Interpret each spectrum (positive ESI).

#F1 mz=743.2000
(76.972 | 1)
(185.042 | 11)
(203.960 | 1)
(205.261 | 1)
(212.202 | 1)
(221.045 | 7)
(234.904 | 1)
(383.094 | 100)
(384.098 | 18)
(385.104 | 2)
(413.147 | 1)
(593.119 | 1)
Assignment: Tentative composition C30H40NaO20+. Confidence 0.90. tR 0.7 min.
Assigned peaks: 221.045 = C11H9O5+ | 185.042 = C6H10NaO5+

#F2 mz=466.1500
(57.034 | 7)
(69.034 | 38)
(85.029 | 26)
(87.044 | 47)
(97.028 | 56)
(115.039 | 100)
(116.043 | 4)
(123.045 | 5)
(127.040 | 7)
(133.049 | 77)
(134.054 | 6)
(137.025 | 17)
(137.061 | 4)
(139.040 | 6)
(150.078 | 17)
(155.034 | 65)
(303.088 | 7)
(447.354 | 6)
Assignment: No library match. No confident formula. Low-mass fragments fit 139.040 C7H7O3+, 115.039 C5H7O3+, 87.044 C4H7O2+, 85.029 C4H5O2+, 57.034 C3H5O+. tR 0.7 min.

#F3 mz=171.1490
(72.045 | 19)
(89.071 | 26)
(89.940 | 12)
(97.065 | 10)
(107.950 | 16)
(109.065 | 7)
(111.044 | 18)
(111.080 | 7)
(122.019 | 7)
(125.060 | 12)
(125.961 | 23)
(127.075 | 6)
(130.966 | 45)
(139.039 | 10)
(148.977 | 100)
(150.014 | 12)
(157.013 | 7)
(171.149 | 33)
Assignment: Tentative composition C9H19N2O+. Much of the strong signal is not assigned to this ion. tR 0.7 min.

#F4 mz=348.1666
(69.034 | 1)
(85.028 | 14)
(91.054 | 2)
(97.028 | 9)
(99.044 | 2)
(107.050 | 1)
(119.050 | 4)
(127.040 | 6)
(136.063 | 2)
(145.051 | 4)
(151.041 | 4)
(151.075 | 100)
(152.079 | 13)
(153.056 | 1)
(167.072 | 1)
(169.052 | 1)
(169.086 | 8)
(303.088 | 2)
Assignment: Tentatively COc1cc(CCO)ccc1OC1OC(CO)C(O)C(O)C1O or a related isomer (C15H22O8, [M+NH4]+). Likely class: Organooxygen compounds. This scan alone may not settle the call. Confidence 0.69. tR 0.7 min.
Possible structures for C15H22O8 [M+NH4]+ (probability): 0.10 COc1cc(CCO)ccc1OC1OC(CO)C(O)C(O)C1O | 0.06 COc1cc(CCOC2OC(CO)C(O)C(O)C2O)ccc1O | 0.84 not listed
Assigned peaks: 169.086 = C9H13O3+ | 151.075 = C9H11O2+ | 97.028 = C5H5O2+ | 85.028 = C4H5O2+

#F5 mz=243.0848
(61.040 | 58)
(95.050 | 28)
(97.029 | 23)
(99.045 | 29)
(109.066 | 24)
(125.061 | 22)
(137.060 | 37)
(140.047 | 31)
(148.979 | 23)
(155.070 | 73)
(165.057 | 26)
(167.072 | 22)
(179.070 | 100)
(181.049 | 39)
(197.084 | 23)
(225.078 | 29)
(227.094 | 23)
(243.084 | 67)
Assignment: Tentative composition C11H15O6+. This scan alone may not settle the call. tR 0.7 min.

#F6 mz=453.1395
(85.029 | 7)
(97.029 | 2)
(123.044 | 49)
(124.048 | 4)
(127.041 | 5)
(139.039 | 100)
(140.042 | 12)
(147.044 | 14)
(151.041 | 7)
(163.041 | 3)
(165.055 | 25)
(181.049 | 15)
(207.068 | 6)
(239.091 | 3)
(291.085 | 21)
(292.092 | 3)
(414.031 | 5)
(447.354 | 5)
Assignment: Tentatively Catechin 7-O-glucopyranoside, OCC1OC(Oc2cc(O)c3c(c2)OC(c2ccc(O)c(O)c2)C(O)C3)C(O)C(O)C1O or a related isomer (C21H24O11, [M+H]+). Likely class: Flavonoids. Confidence 0.50. tR 0.7 min.
Possible structures for C21H24O11 [M+H]+ (probability): 0.50 Catechin 7-O-glucopyranoside, OCC1OC(Oc2cc(O)c3c(c2)OC(c2ccc(O)c(O)c2)C(O)C3)C(O)C(O)C1O | 0.17 Catechin-5-O-glucoside, OCC1OC(Oc2cc(O)cc3c2CC(O)C(c2ccc(O)c(O)c2)O3)C(O)C(O)C1O | 0.07 Catechin 4'-O-glucopyranoside, OCC1OC(Oc2ccc(C3Oc4cc(O)cc(O)c4CC3O)cc2O)C(O)C(O)C1O | 0.05 Catechin 3'-glucoside, OCC1OC(Oc2cc(C3Oc4cc(O)cc(O)c4CC3O)ccc2O)C(O)C(O)C1O | 0.21 not listed
Assigned peaks: 291.085 = C15H15O6+ | 181.049 = C9H9O4+ | 165.055 = C9H9O3+ | 147.044 = C9H7O2+ | 139.039 = C7H7O3+ | 123.044 = C7H7O2+ | 85.029 = C4H5O2+

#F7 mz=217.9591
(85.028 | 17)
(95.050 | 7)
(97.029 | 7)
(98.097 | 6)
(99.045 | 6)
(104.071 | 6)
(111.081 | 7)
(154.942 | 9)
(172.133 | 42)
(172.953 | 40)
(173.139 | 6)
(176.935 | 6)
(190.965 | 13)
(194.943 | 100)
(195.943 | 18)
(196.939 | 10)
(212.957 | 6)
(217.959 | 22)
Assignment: Likely iron adduct ion: FeC8H6N2S+. Confidence 0.87. tR 0.7 min.

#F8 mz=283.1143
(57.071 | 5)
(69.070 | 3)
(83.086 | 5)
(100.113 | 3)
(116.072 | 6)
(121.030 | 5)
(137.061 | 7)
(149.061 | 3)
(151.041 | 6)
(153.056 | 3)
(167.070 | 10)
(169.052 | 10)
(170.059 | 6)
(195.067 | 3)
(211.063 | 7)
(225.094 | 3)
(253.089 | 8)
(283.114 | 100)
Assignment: Tentative composition C12H20NaO6+. The call may need more than this one scan. tR 0.7 min.

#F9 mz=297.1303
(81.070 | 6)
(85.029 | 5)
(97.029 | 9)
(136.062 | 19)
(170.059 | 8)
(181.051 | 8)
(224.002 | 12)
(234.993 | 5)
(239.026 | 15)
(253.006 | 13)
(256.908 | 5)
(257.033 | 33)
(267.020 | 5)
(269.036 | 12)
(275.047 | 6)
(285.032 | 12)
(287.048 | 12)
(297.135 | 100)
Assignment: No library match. No confident formula. Low-mass fragments fit 97.029 C5H5O2+, 85.029 C4H5O2+, 81.070 C6H9+. tR 0.8 min.

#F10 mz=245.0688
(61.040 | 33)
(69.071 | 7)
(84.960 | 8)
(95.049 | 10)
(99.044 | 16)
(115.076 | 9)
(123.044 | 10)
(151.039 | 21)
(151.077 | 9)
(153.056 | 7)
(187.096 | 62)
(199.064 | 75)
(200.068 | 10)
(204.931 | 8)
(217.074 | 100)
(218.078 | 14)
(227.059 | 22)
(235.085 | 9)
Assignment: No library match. Candidate ion formulas, none certain: C8H13N4O3S+, score 0.45. Precursor loses H2O to 227.059, CO to 217.074, CH2O2 to 199.064. Low-mass fragments fit 69.071 C5H9+. tR 0.8 min.

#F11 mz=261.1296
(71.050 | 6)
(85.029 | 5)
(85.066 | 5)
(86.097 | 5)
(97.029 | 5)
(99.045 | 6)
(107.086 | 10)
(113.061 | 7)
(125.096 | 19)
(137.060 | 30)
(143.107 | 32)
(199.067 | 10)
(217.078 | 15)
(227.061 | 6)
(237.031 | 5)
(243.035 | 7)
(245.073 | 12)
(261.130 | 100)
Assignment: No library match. No confident formula. Low-mass fragments fit 107.086 C8H11+, 99.045 C5H7O2+, 97.029 C5H5O2+, 85.066 C5H9O+, 71.050 C4H7O+. tR 0.8 min.

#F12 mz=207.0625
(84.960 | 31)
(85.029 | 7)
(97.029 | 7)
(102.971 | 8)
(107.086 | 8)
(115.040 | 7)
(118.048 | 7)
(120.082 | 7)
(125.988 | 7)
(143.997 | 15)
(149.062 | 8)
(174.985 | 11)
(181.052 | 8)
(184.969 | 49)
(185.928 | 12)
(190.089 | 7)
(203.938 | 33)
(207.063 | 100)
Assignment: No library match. No confident formula. Low-mass fragments fit 107.086 C8H11+, 97.029 C5H5O2+, 85.029 C4H5O2+. tR 0.8 min.

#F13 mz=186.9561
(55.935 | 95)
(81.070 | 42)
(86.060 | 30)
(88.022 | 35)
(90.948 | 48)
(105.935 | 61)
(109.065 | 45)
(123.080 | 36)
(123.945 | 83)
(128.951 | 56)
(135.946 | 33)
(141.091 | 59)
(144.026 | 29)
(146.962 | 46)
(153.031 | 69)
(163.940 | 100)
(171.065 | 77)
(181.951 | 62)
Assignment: Likely iron adduct ion: FeC4H5NO4+. This scan alone may not settle the call. Confidence 0.85. tR 0.8 min.

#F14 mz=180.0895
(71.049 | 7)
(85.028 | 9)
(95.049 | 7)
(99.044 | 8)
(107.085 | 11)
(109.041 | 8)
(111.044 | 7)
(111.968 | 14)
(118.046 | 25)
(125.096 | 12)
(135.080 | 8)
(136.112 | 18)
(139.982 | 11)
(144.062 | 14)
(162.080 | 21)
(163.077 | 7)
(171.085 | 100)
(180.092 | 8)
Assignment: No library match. No confident formula. Precursor loses H2O to 162.080. Low-mass fragments fit 107.085 C8H11+. tR 0.8 min.

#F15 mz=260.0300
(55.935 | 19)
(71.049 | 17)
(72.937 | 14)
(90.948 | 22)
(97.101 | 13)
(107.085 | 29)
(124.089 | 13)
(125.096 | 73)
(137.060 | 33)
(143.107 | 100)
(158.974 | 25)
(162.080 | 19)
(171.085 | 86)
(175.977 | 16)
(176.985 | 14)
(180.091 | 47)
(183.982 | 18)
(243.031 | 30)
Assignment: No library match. No confident formula. Low-mass fragments fit 107.085 C8H11+. tR 0.8 min.

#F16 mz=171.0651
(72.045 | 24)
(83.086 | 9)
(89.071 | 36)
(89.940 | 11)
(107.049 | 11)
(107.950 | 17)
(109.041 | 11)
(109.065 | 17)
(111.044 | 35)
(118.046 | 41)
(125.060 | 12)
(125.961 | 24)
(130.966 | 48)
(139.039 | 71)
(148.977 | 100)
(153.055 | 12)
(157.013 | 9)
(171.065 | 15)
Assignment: Likely formula C8H10O4 ([M+H]+, ion C8H11O4+). Much of the strong signal is not assigned to this ion. tR 0.8 min.

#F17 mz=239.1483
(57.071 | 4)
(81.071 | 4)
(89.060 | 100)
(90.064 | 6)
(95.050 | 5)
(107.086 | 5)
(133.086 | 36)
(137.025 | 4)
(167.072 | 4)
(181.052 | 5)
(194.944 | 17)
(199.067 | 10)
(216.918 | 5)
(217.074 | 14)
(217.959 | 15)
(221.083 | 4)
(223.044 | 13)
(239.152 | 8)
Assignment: Tentatively pentaethylene glycol, OCCOCCOCCOCCOCCO or a related isomer (C10H22O6, [M+H]+). Likely class: Organooxygen compounds. Confidence 0.58. tR 0.8 min.
Possible structures for C10H22O6 [M+H]+ (probability): 0.43 pentaethylene glycol, OCCOCCOCCOCCOCCO | 0.57 not listed
Assigned peaks: 239.152 = C10H23O6+ (precursor) | 133.086 = C6H13O3+ | 107.086 = C8H11+ | 95.050 = C6H7O+ | 89.060 = C4H9O2+ | 81.071 = C6H9+ | 57.071 = C4H9+

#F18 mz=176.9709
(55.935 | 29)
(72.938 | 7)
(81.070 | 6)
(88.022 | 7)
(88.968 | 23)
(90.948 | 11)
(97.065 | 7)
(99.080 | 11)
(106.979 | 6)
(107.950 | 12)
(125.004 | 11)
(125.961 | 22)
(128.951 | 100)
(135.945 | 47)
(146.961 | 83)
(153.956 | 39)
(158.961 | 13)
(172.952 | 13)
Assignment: Likely inorganic or metal-containing ion. Confidence 0.80. tR 0.8 min.

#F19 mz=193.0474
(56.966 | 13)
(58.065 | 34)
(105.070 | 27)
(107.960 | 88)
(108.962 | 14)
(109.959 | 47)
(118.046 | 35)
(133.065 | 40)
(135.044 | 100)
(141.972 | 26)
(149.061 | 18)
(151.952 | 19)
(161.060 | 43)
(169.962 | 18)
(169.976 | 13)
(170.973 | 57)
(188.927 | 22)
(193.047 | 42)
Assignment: Composition C8H10NaO4+; not identified further. This ion alone may not settle the call. Much of the strong signal is not assigned to this ion. tR 0.8 min.

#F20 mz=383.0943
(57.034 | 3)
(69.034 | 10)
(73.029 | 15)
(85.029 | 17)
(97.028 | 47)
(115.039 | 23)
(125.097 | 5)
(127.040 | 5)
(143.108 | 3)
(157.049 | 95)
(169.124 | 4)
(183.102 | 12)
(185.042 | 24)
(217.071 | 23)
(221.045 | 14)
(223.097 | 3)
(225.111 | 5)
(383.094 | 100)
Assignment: Likely formula C15H20O10 ([M+Na]+, ion C15H20NaO10+). Confidence 0.85. tR 0.9 min.
Assigned peaks: 383.094 = C15H20NaO10+ (precursor) | 221.045 = C11H9O5+ | 217.071 = C9H13O6+ | 185.042 = C6H10NaO5+ | 183.102 = C10H15O3+ | 169.124 = C10H17O2+ | 157.049 = C7H9O4+ | 127.040 = C6H7O3+ | 115.039 = C5H7O3+ | 97.028 = C5H5O2+ | 85.029 = C4H5O2+ | 73.029 = C3H5O2+ | 69.034 = C4H5O+

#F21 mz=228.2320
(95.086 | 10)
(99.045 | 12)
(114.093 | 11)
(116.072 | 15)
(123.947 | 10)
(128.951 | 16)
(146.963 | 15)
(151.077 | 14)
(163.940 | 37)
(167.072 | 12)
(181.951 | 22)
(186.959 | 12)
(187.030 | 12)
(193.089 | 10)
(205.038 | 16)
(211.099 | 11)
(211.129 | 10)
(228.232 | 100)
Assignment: Tentative composition C14H30NO+. Much of the strong signal is not assigned to this ion. tR 0.9 min.

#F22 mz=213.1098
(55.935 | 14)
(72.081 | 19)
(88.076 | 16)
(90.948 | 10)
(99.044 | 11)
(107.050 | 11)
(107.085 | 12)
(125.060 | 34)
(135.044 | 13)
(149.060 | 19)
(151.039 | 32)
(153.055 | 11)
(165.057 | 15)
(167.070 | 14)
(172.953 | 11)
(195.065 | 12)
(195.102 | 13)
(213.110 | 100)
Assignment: Tentative composition C9H18NaO4+. The call may need more than this one scan. tR 0.9 min.

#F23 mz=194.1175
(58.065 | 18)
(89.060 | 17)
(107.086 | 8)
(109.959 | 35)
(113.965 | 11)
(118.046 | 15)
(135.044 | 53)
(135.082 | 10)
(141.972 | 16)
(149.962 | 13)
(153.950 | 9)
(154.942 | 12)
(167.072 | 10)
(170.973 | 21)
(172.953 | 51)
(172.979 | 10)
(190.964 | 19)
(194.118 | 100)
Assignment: Likely formula C11H15NO2 ([M+H]+, ion C11H16NO2+). Much of the strong signal is not assigned to this ion. tR 0.9 min.

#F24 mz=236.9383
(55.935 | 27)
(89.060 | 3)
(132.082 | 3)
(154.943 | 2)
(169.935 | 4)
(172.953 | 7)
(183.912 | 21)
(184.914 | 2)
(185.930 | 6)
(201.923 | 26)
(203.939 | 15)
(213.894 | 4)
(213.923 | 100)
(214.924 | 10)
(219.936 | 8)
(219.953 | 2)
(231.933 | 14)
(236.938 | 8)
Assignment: Likely inorganic or metal-containing ion. Confidence 0.80. tR 0.9 min.

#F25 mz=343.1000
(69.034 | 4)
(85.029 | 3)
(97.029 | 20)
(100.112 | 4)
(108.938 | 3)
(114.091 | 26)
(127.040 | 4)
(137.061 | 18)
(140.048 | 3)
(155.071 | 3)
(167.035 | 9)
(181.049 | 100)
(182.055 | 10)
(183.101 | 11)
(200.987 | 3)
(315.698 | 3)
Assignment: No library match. Candidate ion formulas, none certain: C14H14F3N4O3+, score 0.16. Low-mass fragments fit 97.029 C5H5O2+. tR 0.9 min.

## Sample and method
Sample origin: Homo sapiens
MS platform: Q Exactive
Preparation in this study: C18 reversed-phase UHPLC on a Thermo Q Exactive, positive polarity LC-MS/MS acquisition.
Material: feces
Method: C18 RP-UHPLC, positive mode, Q Exactive
Data set: ONR HumanStudy
MassIVE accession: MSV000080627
